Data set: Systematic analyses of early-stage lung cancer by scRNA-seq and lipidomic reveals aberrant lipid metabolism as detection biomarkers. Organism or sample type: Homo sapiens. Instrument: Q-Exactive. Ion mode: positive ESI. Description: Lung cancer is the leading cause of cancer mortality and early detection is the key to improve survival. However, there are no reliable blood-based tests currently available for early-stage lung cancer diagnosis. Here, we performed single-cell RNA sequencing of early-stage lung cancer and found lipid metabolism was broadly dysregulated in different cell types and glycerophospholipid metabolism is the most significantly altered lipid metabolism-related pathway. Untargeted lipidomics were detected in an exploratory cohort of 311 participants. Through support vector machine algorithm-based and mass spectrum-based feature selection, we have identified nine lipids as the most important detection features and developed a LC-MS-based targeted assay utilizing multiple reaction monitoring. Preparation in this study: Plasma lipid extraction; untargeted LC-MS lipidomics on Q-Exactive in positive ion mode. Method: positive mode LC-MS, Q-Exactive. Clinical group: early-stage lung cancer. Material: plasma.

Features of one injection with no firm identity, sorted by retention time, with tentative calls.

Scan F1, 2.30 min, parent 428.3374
428.3375 48 C22H47NNaO5+ (precursor)
387.1932 7
373.1437 3
331.1315 23
325.1176 2
231.0782 2
175.0156 14
149.0964 2
135.0813 2
133.1016 66 C10H13+
133.0654 2
129.0551 2
123.1174 14 C9H15+
119.0861 100 C9H11+
119.0495 4
111.0449 4
105.0705 12 C8H9+
102.1283 7 C6H16N+
102.0920 78 C5H12NO+
91.9304 4
91.0550 4 C7H7+
88.1128 15 C5H14N+
83.0499 8 C5H7O+
81.0709 3
71.0863 4
62.0609 3
59.0613 65
57.0707 4 C4H9+
ID: [M+Na]+ of C22H47NO5; a weak lead is CCCCCCCCCCCCN(CCOCCO)CCOCCOCCO or something close to it. Likely class: Organonitrogen compounds. Another ion of the same compound would help confirm this.

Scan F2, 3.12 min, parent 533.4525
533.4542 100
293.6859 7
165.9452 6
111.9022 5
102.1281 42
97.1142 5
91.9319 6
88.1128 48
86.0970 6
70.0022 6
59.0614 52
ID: Fragments with one fitting formula: 102.1281 C6H16N+, 88.1128 C5H14N+, 86.0970 C5H12N+, 59.0614 C2H7N2+. No formula scored well. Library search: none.

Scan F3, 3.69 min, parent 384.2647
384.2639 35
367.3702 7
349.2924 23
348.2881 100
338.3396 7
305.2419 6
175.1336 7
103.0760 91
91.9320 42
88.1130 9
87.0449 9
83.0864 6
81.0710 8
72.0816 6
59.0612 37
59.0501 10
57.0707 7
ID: Precursor loses HCl to 348.2881. Fragments with one fitting formula: 88.1130 C5H14N+, 87.0449 C4H7O2+, 83.0864 C6H11+, 81.0710 C6H9+, 72.0816 C4H10N+, 59.0612 C2H7N2+, 59.0501 C3H7O+, 57.0707 C4H9+. No formula scored well. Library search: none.

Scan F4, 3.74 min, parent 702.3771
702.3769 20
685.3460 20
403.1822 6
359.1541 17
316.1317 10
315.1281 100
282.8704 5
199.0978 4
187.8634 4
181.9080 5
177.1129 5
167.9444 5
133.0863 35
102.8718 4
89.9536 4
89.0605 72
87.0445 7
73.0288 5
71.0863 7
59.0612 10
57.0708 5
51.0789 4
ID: Fragments with one fitting formula: 89.0605 C4H9O2+, 87.0445 C4H7O2+, 71.0863 C5H11+, 59.0612 C2H7N2+, 57.0708 C4H9+. Possible markers: 89.0605 (polyethylene glycol unit). No formula scored well. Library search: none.

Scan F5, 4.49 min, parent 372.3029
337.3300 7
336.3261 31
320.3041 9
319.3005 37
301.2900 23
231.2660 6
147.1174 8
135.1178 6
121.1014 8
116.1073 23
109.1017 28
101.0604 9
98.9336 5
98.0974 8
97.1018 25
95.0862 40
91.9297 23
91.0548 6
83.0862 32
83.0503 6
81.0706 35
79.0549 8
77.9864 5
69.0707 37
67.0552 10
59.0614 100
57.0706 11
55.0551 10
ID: Precursor loses HCl to 336.3261. Fragments with one fitting formula: 147.1174 C11H15+, 135.1178 C10H15+, 109.1017 C8H13+, 98.0974 C6H12N+, 97.1018 C7H13+, 95.0862 C7H11+, 91.0548 C7H7+, 83.0862 C6H11+, 81.0706 C6H9+, 79.0549 C6H7+, 69.0707 C5H9+, 67.0552 C5H7+, 59.0614 C2H7N2+, 57.0706 C4H9+, 55.0551 C4H7+. No formula scored well. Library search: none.

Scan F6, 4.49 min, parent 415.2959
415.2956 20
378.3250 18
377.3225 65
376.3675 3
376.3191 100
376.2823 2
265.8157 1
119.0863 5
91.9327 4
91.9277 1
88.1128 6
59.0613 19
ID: Fragments with one fitting formula: 88.1128 C5H14N+, 59.0613 C2H7N2+. No formula scored well. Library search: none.

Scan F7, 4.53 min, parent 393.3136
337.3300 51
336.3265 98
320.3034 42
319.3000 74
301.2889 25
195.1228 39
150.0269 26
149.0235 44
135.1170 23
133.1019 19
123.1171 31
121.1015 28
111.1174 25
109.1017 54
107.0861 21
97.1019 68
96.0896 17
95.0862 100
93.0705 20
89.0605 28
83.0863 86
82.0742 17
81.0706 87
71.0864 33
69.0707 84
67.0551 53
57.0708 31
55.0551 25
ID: Fragments with one fitting formula: 133.1019 C10H13+, 111.1174 C8H15+, 109.1017 C8H13+, 107.0861 C8H11+, 97.1019 C7H13+, 95.0862 C7H11+, 93.0705 C7H9+, 89.0605 C4H9O2+, 83.0863 C6H11+, 81.0706 C6H9+, 71.0864 C5H11+, 69.0707 C5H9+, 67.0551 C5H7+, 57.0708 C4H9+, 55.0551 C4H7+. Possible markers: 89.0605 (polyethylene glycol unit). No formula scored well. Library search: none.

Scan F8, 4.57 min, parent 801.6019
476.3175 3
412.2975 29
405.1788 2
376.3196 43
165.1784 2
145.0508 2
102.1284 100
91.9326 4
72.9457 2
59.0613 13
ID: Fragments with one fitting formula: 102.1284 C6H16N+, 59.0613 C2H7N2+. No formula scored well. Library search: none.
